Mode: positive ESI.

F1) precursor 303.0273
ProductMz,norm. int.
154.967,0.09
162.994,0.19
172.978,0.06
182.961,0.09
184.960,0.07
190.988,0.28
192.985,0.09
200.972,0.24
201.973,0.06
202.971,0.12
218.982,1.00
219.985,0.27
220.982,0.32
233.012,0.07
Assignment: Likely inorganic or metal-containing ion. Observed at 0.2 min.

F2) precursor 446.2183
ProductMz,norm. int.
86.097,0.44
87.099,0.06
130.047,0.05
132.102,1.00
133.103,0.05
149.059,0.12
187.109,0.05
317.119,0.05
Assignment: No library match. No confident formula. Low-mass fragments fit 86.097 C5H12N+. Possible markers: 86.097 (leucine or isoleucine immonium). Observed at 0.4 min.

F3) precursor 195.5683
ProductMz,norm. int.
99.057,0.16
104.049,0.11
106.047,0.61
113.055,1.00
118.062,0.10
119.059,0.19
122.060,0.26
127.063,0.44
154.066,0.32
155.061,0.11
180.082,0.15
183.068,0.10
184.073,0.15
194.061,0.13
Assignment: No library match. No confident formula. Observed at 0.7 min.

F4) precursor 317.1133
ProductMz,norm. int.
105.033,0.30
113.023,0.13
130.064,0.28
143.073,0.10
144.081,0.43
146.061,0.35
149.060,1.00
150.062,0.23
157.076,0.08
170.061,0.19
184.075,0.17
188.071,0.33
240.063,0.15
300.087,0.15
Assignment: Ion formula probably C16H17N2O5+. Observed at 1.2 min.
Annotated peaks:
105.033 = C7H5O+
113.023 = C5H5O3+
130.064 = C9H8N+
144.081 = C10H10N+
146.061 = C9H8NO+
149.060 = C9H9O2+
157.076 = C10H9N2+
184.075 = C12H10NO+
188.071 = C11H10NO2+
240.063 = C14H10NO3+ (C2H7NO2 lost)
300.087 = C16H14NO5+ (NH3 lost)

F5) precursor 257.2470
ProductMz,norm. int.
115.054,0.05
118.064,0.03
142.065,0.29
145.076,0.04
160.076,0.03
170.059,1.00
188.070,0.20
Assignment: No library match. No confident formula. Observed at 1.8 min.

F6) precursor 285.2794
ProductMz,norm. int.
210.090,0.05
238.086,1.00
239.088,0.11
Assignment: Ion formula probably C18H37O2+. Much of the strong signal is not assigned to this ion. Observed at 2.2 min.

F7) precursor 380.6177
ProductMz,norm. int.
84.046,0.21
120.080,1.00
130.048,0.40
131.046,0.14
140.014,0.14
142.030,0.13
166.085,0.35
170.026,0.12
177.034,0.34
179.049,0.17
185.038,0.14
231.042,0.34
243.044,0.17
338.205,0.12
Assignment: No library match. No confident formula. Low-mass fragments fit 120.080 C8H10N+. Possible markers: 120.080 (phenylalanine immonium). Observed at 2.5 min.

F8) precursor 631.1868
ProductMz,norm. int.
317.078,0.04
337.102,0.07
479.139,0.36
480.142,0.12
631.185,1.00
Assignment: Ion formula probably C25H36NaO17+. Observed at 2.5 min.

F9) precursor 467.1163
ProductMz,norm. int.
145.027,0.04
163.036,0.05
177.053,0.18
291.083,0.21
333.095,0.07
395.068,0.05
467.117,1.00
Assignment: Likely COc1cc(C=CC(=O)OCC(O)COC2OC(C(=O)O)C(O)C(O)C2O)ccc1O or a close isomer (C19H24O12, [M+Na]+). Likely class: Organooxygen compounds. Observed at 3.0 min.
Annotated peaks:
145.027 = C7H6NaO2+
163.036 = C7H8NaO3+
291.083 = C13H16NaO6+
467.117 = C19H24NaO12+ (precursor)
Ranked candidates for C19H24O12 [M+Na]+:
COc1cc(C=CC(=O)OCC(O)COC2OC(C(=O)O)C(O)C(O)C2O)ccc1O 0.19
COc1cc(C=CC(=O)OCC(CO)OC2OC(C(=O)O)C(O)C(O)C2O)ccc1O (in silico) 0.04
other 0.77

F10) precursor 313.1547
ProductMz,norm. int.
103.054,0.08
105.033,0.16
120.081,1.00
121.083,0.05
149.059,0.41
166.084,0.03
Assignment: Tentatively Phe-Phe, NC(Cc1ccccc1)C(=O)NC(Cc1ccccc1)C(=O)O or a related isomer (C18H20N2O3, [M+H]+). Likely class: Carboxylic acids and derivatives. Observed at 3.2 min.
Annotated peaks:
103.054 = C8H7+
105.033 = C7H5O+
120.081 = C8H10N+
149.059 = C9H9O2+
Ranked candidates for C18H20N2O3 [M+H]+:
Phe-Phe, NC(Cc1ccccc1)C(=O)NC(Cc1ccccc1)C(=O)O 0.64
NC(Cc1ccccc1)C(=O)NCCOC(=O)c1ccccc1 (in silico) 0.04
other 0.32

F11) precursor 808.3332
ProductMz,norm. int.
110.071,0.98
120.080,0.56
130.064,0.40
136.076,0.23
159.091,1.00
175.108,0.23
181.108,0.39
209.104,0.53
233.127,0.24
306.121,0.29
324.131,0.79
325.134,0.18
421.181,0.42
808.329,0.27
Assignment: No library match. No confident formula. Low-mass fragments fit 130.064 C9H8N+, 120.080 C8H10N+. Possible markers: 130.064 (indole methylene), 120.080 (phenylalanine immonium). Observed at 3.7 min.

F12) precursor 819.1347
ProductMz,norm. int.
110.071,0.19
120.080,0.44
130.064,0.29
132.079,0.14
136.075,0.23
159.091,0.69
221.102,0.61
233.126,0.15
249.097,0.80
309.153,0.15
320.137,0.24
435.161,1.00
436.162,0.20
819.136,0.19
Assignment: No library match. No confident formula. Low-mass fragments fit 159.091 C10H11N2+, 120.080 C8H10N+. Possible markers: 159.091 (tryptophan immonium), 120.080 (phenylalanine immonium). Observed at 3.9 min.

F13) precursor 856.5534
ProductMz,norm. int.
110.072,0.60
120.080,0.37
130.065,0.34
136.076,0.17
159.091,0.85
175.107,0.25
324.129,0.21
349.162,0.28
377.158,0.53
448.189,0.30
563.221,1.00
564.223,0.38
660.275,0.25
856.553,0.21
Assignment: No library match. No confident formula. Low-mass fragments fit 136.076 C8H10NO+, 130.065 C9H8N+, 120.080 C8H10N+. Possible markers: 136.076 (tyrosine immonium), 130.065 (indole methylene), 120.080 (phenylalanine immonium). Observed at 4.0 min.

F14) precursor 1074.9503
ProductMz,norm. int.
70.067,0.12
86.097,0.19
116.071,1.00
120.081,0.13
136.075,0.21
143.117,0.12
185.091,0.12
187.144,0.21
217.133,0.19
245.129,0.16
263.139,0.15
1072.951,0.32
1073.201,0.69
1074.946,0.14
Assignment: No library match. No confident formula. Low-mass fragments fit 120.081 C8H10N+, 116.071 C5H10NO2+, 86.097 C5H12N+. Possible markers: 86.097 (leucine or isoleucine immonium). Observed at 4.5 min.

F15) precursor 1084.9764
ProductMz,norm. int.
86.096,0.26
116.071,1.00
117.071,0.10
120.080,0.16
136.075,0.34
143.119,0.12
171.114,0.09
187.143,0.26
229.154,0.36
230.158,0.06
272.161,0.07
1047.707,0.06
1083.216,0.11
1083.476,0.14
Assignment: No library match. No confident formula. Low-mass fragments fit 120.080 C8H10N+, 116.071 C5H10NO2+, 86.096 C5H12N+. Possible markers: 120.080 (phenylalanine immonium), 86.096 (leucine or isoleucine immonium). Observed at 4.7 min.

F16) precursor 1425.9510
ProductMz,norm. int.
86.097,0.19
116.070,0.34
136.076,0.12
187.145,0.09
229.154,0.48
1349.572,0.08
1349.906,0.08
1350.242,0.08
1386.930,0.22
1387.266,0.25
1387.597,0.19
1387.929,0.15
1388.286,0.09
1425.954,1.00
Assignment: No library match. No confident formula. Low-mass fragments fit 116.070 C5H10NO2+, 86.097 C5H12N+. Possible markers: 86.097 (leucine or isoleucine immonium). Observed at 4.7 min.

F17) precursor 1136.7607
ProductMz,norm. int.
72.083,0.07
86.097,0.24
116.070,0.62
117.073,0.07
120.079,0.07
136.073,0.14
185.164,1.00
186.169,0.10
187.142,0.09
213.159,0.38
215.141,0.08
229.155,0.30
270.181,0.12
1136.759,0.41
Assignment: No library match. No confident formula. Low-mass fragments fit 116.070 C5H10NO2+, 86.097 C5H12N+. Possible markers: 86.097 (leucine or isoleucine immonium). Observed at 5.0 min.

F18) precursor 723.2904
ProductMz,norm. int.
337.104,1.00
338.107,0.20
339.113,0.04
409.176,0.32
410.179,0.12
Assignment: Ion formula probably C41H43N2O10+. Observed at 5.7 min.
Ranked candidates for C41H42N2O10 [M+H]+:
COC(=O)C(Cc1ccccc1)NC(=O)C=Cc1cc(OC)c2c(c1)C(C(=O)NC(Cc1ccccc1)C(=O)OC)C(c1ccc(OC)c(OC)c1)O2 0.23
COC(=O)C(Cc1ccccc1)NC(=O)C=Cc1ccc(OC)c2c1C(C(=O)NC(Cc1ccccc1)C(=O)OC)C(c1ccc(OC)c(OC)c1)O2 0.04
other 0.73

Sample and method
Sample origin: Solanum tuberosum
Mass spectrometer: maXis
Study design: Metabolite profiling of potato samples, probably covering several varieties or preparations with three replicates each. The runs include blanks and standard mixes.
Preparation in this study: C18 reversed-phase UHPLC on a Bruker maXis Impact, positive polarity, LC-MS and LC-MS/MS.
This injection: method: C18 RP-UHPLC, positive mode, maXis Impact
Project: Food potato 2018
Repository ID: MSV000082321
